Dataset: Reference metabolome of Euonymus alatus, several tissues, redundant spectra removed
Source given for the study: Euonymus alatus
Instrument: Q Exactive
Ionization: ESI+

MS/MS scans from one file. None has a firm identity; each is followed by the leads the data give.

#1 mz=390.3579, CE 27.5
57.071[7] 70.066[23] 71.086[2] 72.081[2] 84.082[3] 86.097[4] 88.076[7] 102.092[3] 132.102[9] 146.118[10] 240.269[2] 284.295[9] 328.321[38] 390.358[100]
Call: [M+H]+ of C22H47NO4; probably CCCCCCCCCCCCCCN(CCOCCO)CCOCCO or a near isomer.
Structure candidates for C22H47NO4 [M+H]+, most likely first: CCCCCCCCCCCCCCN(CCOCCO)CCOCCO: 0.75; none of these: 0.25
Fragment ions: 57.071: C4H9+; 70.066: C4H8N+; 71.086: C5H11+; 72.081: C4H10N+; 84.082: C5H10N+; 86.097: C5H12N+; 88.076: C4H10NO+; 102.092: C5H12NO+; 132.102: C6H14NO2+; 146.118: C7H16NO2+; 240.269: C16H34N+ (C6H14O4 lost); 284.295: C18H38NO+ (C4H10O3 lost); 328.321: C20H42NO2+ (C2H6O2 lost); 390.358: C22H48NO4+ (precursor)

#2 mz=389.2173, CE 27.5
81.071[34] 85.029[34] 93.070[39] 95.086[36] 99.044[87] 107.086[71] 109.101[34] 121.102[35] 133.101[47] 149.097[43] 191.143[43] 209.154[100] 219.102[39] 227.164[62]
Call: Losses from the precursor: C6H10O5 to 227.164, C6H12O6 to 209.154. By mass alone: 149.097 C10H13O+, 133.101 C10H13+, 121.102 C9H13+, 109.101 C8H13+, 107.086 C8H11+, 99.044 C5H7O2+, 95.086 C7H11+, 93.070 C7H9+, 85.029 C4H5O2+.

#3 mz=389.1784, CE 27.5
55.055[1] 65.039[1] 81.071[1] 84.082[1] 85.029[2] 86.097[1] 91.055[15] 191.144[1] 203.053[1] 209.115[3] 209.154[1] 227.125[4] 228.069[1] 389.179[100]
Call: Losses from the precursor: C6H10O5 to 227.125, C6H12O6 to 209.115. By mass alone: 91.055 C7H7+, 86.097 C5H12N+, 85.029 C4H5O2+, 84.082 C5H10N+, 81.071 C6H9+. Often a marker: 91.055 (benzyl or tropylium); isomers are possible.

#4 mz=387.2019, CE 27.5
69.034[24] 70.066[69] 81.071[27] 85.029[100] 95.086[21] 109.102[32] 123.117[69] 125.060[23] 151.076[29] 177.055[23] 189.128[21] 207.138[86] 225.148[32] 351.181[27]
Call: Losses from the precursor: 2 H2O to 351.181, C6H12O6 to 207.138. By mass alone: 125.060 C7H9O2+, 123.117 C9H15+, 109.102 C8H13+, 95.086 C7H11+, 85.029 C4H5O2+, 81.071 C6H9+. Ranked ion formulas (unconfirmed): C20H27N4O4+ (score 0.13, explains 84%).

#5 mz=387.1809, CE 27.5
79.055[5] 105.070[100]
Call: Tentatively Cc1ccc(C2OC3COC(c4ccc(C)cc4)OC3C(C(O)CO)O2)cc1 (C22H26O6, [M+H]+).
Structure candidates for C22H26O6 [M+H]+, most likely first: Cc1ccc(C2OC3COC(c4ccc(C)cc4)OC3C(C(O)CO)O2)cc1: 0.59; none of these: 0.41
Fragment ions: 79.055: C6H7+; 105.070: C8H9+

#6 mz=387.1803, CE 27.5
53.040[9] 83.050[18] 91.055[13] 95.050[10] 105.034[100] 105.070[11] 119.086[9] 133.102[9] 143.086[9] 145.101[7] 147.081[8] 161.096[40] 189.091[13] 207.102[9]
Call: Likely formula C22H26O6 ([M+H]+, ion C22H27O6+).
Structure candidates for C22H26O6 [M+H]+, most likely first: CC1(C)C=CC2OC(=O)C3(O1)C(C)(O)CCC(OC(=O)c1ccccc1)C23C: 0.08; CC1CCC2C(C)C(=O)OC3OC4(C)OC32C1CC4OC(=O)c1ccccc1: 0.06; CC1C2(O)CC34CC(=O)OC3(CC(OC(=O)c3ccccc3)C4C)C1(C)CO2: 0.05; Tashironin, CC1CCC2(O)C13CC(=O)C1(C)C(OC(=O)c4ccccc4)(OCC21C)C3O: 0.05; C=C1C(OC(=O)c2ccccc2)OC2OC3(C)CCC4C(C)CCC1C24OO3 (in silico): 0.03; none of these: 0.73
Fragment ions: 53.040: C4H5+; 83.050: C5H7O+; 91.055: C7H7+; 95.050: C6H7O+; 105.034: C7H5O+; 105.070: C8H9+; 119.086: C9H11+; 133.102: C10H13+; 143.086: C11H11+; 145.101: C11H13+; 147.081: C10H11O+; 161.096: C11H13O+; 189.091: C12H13O2+ (C10H14O4 lost); 207.102: C12H15O3+ (C10H12O3 lost)

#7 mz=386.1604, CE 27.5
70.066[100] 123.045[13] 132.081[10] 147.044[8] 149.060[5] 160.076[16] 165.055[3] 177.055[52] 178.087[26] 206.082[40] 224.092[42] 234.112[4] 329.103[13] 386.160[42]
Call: By mass alone: 132.081 C9H10N+, 123.045 C7H7O2+.

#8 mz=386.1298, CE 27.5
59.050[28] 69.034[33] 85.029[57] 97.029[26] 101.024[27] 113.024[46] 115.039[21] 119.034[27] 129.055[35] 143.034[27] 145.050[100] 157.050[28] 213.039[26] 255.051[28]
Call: Tentative composition C13H24NO12+.
Fragment ions: 59.050: C3H7O+; 69.034: C4H5O+; 85.029: C4H5O2+; 97.029: C5H5O2+; 101.024: C4H5O3+; 113.024: C5H5O3+; 115.039: C5H7O3+; 119.034: C4H7O4+; 129.055: C6H9O3+; 143.034: C6H7O4+; 145.050: C6H9O4+; 157.050: C7H9O4+; 255.051: C11H11O7+ (C2H13NO5 lost)

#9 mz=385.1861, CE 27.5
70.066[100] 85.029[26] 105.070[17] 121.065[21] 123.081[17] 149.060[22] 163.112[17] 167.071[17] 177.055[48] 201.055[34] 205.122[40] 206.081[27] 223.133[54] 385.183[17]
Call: Losses from the precursor: C6H10O5 to 223.133, C6H12O6 to 205.122. By mass alone: 167.071 C9H11O3+, 123.081 C8H11O+, 121.065 C8H9O+, 105.070 C8H9+, 85.029 C4H5O2+.

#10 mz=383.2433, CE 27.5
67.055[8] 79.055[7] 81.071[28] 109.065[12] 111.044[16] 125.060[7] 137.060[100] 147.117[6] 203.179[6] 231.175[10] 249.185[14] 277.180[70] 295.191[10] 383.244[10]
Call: Likely formula C21H34O6 ([M+H]+, ion C21H35O6+).
Fragment ions: 67.055: C5H7+; 79.055: C6H7+; 81.071: C6H9+; 109.065: C7H9O+; 111.044: C6H7O2+; 125.060: C7H9O2+; 137.060: C8H9O2+; 147.117: C11H15+; 203.179: C15H23+ (C6H12O6 lost); 231.175: C16H23O+ (C5H12O5 lost); 249.185: C16H25O2+ (C5H10O4 lost); 277.180: C17H25O3+ (C4H10O3 lost); 295.191: C17H27O4+ (C4H8O2 lost); 383.244: C21H35O6+ (precursor)

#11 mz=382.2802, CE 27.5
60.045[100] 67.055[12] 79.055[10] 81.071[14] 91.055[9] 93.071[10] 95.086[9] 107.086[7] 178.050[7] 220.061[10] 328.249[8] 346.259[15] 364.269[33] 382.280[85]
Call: Likely formula C18H39NO7 ([M+H]+, ion C18H40NO7+).
Fragment ions: 60.045: C2H6NO+; 67.055: C5H7+; 79.055: C6H7+; 81.071: C6H9+; 91.055: C7H7+; 93.071: C7H9+; 95.086: C7H11+; 107.086: C8H11+; 328.249: C18H34NO4+ (3 H2O lost); 346.259: C18H36NO5+ (2 H2O lost); 364.269: C18H38NO6+ (H2O lost); 382.280: C18H40NO7+ (precursor)

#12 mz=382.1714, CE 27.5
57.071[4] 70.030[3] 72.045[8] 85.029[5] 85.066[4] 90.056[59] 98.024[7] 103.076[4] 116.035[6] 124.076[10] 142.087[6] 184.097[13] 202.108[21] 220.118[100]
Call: [M+H]+ of C15H27NO10; a weak lead is CC(C)(COC1OC(CO)C(O)C(O)C1O)C(O)C(=O)NCCC(=O)O or something close to it.
Structure candidates for C15H27NO10 [M+H]+, most likely first: CC(C)(COC1OC(CO)C(O)C(O)C1O)C(O)C(=O)NCCC(=O)O: 0.23; none of these: 0.77
Fragment ions: 72.045: C3H6NO+; 85.029: C4H5O2+; 85.066: C5H9O+; 90.056: C3H8NO2+; 98.024: C4H4NO2+; 103.076: C5H11O2+; 116.035: C4H6NO3+; 124.076: C7H10NO+; 142.087: C7H12NO2+; 184.097: C9H14NO3+ (C6H14O7 lost); 202.108: C9H16NO4+ (C6H12O6 lost); 220.118: C9H18NO5+ (C6H10O5 lost)

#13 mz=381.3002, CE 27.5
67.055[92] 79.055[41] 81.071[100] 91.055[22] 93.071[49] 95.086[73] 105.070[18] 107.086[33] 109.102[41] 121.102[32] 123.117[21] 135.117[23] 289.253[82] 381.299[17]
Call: Likely formula C23H40O4 ([M+H]+, ion C23H41O4+).
Fragment ions: 67.055: C5H7+; 79.055: C6H7+; 81.071: C6H9+; 91.055: C7H7+; 93.071: C7H9+; 95.086: C7H11+; 105.070: C8H9+; 107.086: C8H11+; 109.102: C8H13+; 121.102: C9H13+; 123.117: C9H15+; 135.117: C10H15+; 289.253: C20H33O+ (C3H8O3 lost); 381.299: C23H41O4+ (precursor)

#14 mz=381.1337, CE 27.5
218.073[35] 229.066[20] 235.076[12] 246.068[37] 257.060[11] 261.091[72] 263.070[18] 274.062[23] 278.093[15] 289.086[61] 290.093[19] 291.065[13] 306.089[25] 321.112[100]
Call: Likely formula C22H20O6 ([M+H]+, ion C22H21O6+).
Fragment ions: 218.073: C16H10O+•; 229.066: C17H9O+ (C5H12O5 lost); 235.076: C16H11O2+ (C6H10O4 lost); 246.068: C17H10O2+•; 261.091: C18H13O2+ (C4H8O4 lost); 263.070: C17H11O3+ (C5H10O3 lost); 289.086: C19H13O3+ (C3H8O3 lost); 291.065: C18H11O4+ (C4H10O2 lost); 306.089: C19H14O4+•; 321.112: C20H17O4+ (C2H4O2 lost)

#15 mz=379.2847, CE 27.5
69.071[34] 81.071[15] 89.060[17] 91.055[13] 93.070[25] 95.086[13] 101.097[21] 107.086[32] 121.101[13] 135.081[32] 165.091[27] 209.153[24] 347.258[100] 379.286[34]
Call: Likely formula C23H38O4 ([M+H]+, ion C23H39O4+).
Fragment ions: 69.071: C5H9+; 81.071: C6H9+; 91.055: C7H7+; 93.070: C7H9+; 95.086: C7H11+; 101.097: C6H13O+; 107.086: C8H11+; 121.101: C9H13+; 135.081: C9H11O+; 165.091: C10H13O2+; 209.153: C13H21O2+ (C10H18O2 lost); 347.258: C22H35O3+ (CH4O lost); 379.286: C23H39O4+ (precursor)

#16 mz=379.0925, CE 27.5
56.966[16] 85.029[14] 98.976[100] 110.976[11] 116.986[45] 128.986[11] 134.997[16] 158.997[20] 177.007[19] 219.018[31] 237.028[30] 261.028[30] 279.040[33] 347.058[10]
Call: Reads as calcium adduct ion (CaC13H23O10+).

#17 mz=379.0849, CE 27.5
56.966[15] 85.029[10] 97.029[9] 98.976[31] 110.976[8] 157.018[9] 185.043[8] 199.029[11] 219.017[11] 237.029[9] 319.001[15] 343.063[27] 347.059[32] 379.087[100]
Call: Losses from the precursor: CH4O to 347.059. By mass alone: 85.029 C4H5O2+.

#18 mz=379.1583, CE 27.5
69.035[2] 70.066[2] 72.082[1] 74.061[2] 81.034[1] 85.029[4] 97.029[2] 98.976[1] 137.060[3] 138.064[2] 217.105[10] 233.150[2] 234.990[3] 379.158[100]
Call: Losses from the precursor: C6H10O5 to 217.105. By mass alone: 97.029 C5H5O2+, 85.029 C4H5O2+, 81.034 C5H5O+, 74.061 C3H8NO+, 72.082 C4H10N+, 70.066 C4H8N+. Often a marker: 70.066 (proline immonium); isomers are possible.

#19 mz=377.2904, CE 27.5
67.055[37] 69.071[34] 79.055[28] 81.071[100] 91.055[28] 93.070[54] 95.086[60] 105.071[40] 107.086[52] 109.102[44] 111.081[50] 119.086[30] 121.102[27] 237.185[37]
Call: Likely formula C20H40O6 ([M+H]+, ion C20H41O6+).
Fragment ions: 67.055: C5H7+; 69.071: C5H9+; 79.055: C6H7+; 81.071: C6H9+; 91.055: C7H7+; 93.070: C7H9+; 95.086: C7H11+; 105.071: C8H9+; 107.086: C8H11+; 109.102: C8H13+; 111.081: C7H11O+; 119.086: C9H11+; 121.102: C9H13+

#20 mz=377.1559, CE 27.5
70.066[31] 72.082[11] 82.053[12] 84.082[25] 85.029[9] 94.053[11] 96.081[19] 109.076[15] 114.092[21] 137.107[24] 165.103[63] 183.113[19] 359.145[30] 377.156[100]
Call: Losses from the precursor: H2O to 359.145. By mass alone: 165.103 C9H13N2O+, 137.107 C8H13N2+, 114.092 C6H12NO+, 109.076 C6H9N2+, 96.081 C6H10N+, 85.029 C4H5O2+, 84.082 C5H10N+, 72.082 C4H10N+. Often a marker: 84.082 (lysine or pipecolate immonium); isomers are possible.

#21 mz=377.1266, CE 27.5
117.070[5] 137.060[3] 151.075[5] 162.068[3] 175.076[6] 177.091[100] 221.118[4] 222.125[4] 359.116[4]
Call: Ranked ion formulas (unconfirmed): C16H25O8S+ (score 0.27, explains 89%); C19H22ClN2O4+ (score 0.15, explains 96%).

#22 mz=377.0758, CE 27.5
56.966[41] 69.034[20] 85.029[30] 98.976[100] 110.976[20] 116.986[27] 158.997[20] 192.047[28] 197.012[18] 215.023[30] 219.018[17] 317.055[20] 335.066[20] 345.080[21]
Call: Losses from the precursor: C2H2O to 335.066, C2H4O2 to 317.055, C6H10O5 to 215.023, C6H12O6 to 197.012. By mass alone: 85.029 C4H5O2+.

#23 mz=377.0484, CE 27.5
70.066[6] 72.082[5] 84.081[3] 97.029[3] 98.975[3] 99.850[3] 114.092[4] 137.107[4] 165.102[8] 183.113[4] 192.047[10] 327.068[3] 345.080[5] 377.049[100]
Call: By mass alone: 165.102 C9H13N2O+, 137.107 C8H13N2+, 114.092 C6H12NO+, 97.029 C5H5O2+, 84.081 C5H10N+, 72.082 C4H10N+. Often a marker: 84.081 (lysine or pipecolate immonium); isomers are possible.

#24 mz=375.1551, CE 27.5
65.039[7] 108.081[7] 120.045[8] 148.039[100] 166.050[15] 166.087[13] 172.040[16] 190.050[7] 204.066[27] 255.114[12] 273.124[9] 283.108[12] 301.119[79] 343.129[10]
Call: Likely formula C19H22N2O6 ([M+H]+, ion C19H23N2O6+).
Fragment ions: 65.039: C5H5+; 108.081: C7H10N+; 120.045: C7H6NO+; 148.039: C8H6NO2+; 166.050: C8H8NO3+; 166.087: C9H12NO2+; 172.040: C10H6NO2+; 190.050: C10H8NO3+ (C9H15NO3 lost); 204.066: C11H10NO3+ (C8H13NO3 lost); 255.114: C15H15N2O2+ (C4H8O4 lost); 273.124: C15H17N2O3+ (C4H6O3 lost); 283.108: C16H15N2O3+ (C3H8O3 lost); 301.119: C16H17N2O4+ (C3H6O2 lost); 343.129: C18H19N2O5+ (CH4O lost)

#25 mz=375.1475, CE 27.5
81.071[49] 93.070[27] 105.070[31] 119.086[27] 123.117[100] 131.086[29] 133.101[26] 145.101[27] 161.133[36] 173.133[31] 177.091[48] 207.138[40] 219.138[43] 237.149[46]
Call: Ranked ion formulas (unconfirmed): C17H27O7S+ (score 0.76, explains 96%); C19H24N2O4P+ (score 0.08, explains 96%). Top candidate: [M+H]+ of C17H26O7S. Assuming C17H27O7S+: assigned ions: 237.149 C14H21O3+, 219.138 C14H19O2+, 207.138 C13H19O2+, 177.091 C11H13O2+, 173.133 C13H17+, 161.133 C12H17+, 145.101 C11H13+, 133.101 C10H13+, 131.086 C10H11+, 123.117 C9H15+, 119.086 C9H11+, 105.070 C8H9+, 93.070 C7H9+, 81.071 C6H9+.

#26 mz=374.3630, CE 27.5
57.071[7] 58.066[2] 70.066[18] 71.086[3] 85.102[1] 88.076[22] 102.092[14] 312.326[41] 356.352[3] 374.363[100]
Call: [M+H]+ of C22H47NO3; a weak lead is 2-[hexadecyl-[2-(2-hydroxyethoxy)ethyl]amino]ethanol, CCCCCCCCCCCCCCCCN(CCO)CCOCCO or something close to it.
Structure candidates for C22H47NO3 [M+H]+, most likely first: 2-[hexadecyl-[2-(2-hydroxyethoxy)ethyl]amino]ethanol, CCCCCCCCCCCCCCCCN(CCO)CCOCCO: 0.61; none of these: 0.39
Fragment ions: 57.071: C4H9+; 70.066: C4H8N+; 71.086: C5H11+; 88.076: C4H10NO+; 102.092: C5H12NO+; 312.326: C20H42NO+ (C2H6O2 lost); 356.352: C22H46NO2+ (H2O lost); 374.363: C22H48NO3+ (precursor)

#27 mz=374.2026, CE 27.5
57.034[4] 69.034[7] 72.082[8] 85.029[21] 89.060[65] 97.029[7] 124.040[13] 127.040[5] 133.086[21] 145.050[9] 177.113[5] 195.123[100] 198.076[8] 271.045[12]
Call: [M+NH4]+ of C14H28O10; a weak lead is OCCOCCOCCOCCOC1OC(CO)C(O)C(O)C1O or something close to it.
Structure candidates for C14H28O10 [M+NH4]+, most likely first: OCCOCCOCCOCCOC1OC(CO)C(O)C(O)C1O: 0.64; none of these: 0.36
Fragment ions: 57.034: C3H5O+; 69.034: C4H5O+; 85.029: C4H5O2+; 89.060: C4H9O2+; 97.029: C5H5O2+; 127.040: C6H7O3+; 133.086: C6H13O3+; 145.050: C6H9O4+; 177.113: C8H17O4+ (C6H15NO6 lost); 195.123: C8H19O5+ (C6H13NO5 lost); 198.076: C9H12NO4+ (C5H20O6 lost)

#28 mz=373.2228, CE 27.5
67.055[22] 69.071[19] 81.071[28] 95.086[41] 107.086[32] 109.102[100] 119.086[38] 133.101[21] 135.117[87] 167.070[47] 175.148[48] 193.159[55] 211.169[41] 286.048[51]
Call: Likely formula C19H32O7 ([M+H]+, ion C19H33O7+).
Structure candidates for C19H32O7 [M+H]+, most likely first: CC1=CC(=O)CC(C)(C)C1CCC(C)OC1OC(CO)C(O)C(O)C1O: 0.12; none of these: 0.88
Fragment ions: 67.055: C5H7+; 69.071: C5H9+; 81.071: C6H9+; 95.086: C7H11+; 107.086: C8H11+; 109.102: C8H13+; 119.086: C9H11+; 133.101: C10H13+; 135.117: C10H15+; 167.070: C9H11O3+; 175.148: C13H19+ (C6H14O7 lost); 193.159: C13H21O+ (C6H12O6 lost); 211.169: C13H23O2+ (C6H10O5 lost)

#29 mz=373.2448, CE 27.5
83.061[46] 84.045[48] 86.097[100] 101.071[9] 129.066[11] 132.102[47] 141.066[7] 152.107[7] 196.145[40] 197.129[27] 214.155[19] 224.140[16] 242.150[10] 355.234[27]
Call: [M+H]+ of C17H32N4O5; a weak lead is Gln-Leu-Ile, CCC(C)C(NC(=O)C(CC(C)C)NC(=O)C(N)CCC(N)=O)C(=O)O or something close to it.
Structure candidates for C17H32N4O5 [M+H]+, most likely first: Gln-Ile-Leu, CCC(C)C(NC(=O)C(N)CCC(N)=O)C(=O)NC(CC(C)C)C(=O)O: 0.08; Gln-Leu-Ile, CCC(C)C(NC(=O)C(CC(C)C)NC(=O)C(N)CCC(N)=O)C(=O)O: 0.05; Gln-Leu-Leu, CC(C)CC(NC(=O)C(CC(C)C)NC(=O)C(N)CCC(N)=O)C(=O)O: 0.05; none of these: 0.82
Fragment ions: 83.061: C4H7N2+; 84.045: C4H6NO+; 86.097: C5H12N+; 101.071: C4H9N2O+; 129.066: C5H9N2O2+; 132.102: C6H14NO2+; 141.066: C6H9N2O2+; 152.107: C9H14NO+; 196.145: C10H18N3O+ (C7H15NO4 lost); 197.129: C10H17N2O2+ (C7H16N2O3 lost); 214.155: C10H20N3O2+ (C7H13NO3 lost); 224.140: C11H18N3O2+ (C6H15NO3 lost); 242.150: C11H20N3O3+ (C6H13NO2 lost); 355.234: C17H31N4O4+ (H2O lost)
